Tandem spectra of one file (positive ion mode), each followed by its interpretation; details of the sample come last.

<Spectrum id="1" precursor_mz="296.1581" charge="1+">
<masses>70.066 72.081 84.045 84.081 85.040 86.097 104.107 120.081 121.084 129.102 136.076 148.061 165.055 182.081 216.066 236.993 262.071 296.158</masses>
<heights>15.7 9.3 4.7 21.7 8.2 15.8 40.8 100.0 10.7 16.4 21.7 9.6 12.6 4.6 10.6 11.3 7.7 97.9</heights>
<assignment>"C4H8N+" "C4H10N+" "C4H6NO+" "C5H10N+" "C3H5N2O+" "C5H12N+" "C5H14NO+" "C8H10N+" "" "C6H13N2O+" "C8H10NO+" "C5H10NO4+" "C9H9O3+" "C9H12NO3+" "" "" "" "precursor"</assignment>
</Spectrum>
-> C12H23N3NaO4+; most likely C12H23N3O4 as [M+Na]+. No structure assigned. A better scan would help confirm this. Estimated probability 0.81. Eluted at 0.6 min.

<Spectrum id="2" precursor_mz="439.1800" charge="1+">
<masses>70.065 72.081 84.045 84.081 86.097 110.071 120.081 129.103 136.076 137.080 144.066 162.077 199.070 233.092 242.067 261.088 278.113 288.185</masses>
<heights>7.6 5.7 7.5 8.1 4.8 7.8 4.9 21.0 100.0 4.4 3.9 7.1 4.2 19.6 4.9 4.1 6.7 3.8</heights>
<assignment>"C4H8N+" "C4H10N+" "C4H6NO+" "C5H10N+" "C5H12N+" "C5H8N3+" "C8H10N+" "C6H13N2O+" "C8H10NO+" "" "" "C6H12NO4+" "" "C12H13N2O3+" "C10H12NO6+" "C13H13N2O4+" "C13H16N3O4+" ""</assignment>
</Spectrum>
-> C19H27N4O8+; most likely C19H26N4O8 as [M+H]+. No structure assigned. Estimated probability 0.85. Eluted at 0.6 min.

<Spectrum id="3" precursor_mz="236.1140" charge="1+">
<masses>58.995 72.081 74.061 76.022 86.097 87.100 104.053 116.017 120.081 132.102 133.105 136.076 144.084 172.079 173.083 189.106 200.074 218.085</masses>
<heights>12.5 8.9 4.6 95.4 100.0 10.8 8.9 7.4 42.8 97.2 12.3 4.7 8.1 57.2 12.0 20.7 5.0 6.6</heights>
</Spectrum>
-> C9H19N2O3S+; most likely C9H18N2O3S as [M+H]+. No structure assigned. The selected precursor is its M+1 isotope peak. Estimated probability 0.93. Eluted at 0.6 min.

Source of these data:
Sample origin: Mus musculus
Acquired on: Q Exactive
Material: stomach
Extract: methanol-water (1:1)
Method: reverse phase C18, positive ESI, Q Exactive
Study: ABX 3D Mouse Plates 1-16
Accession: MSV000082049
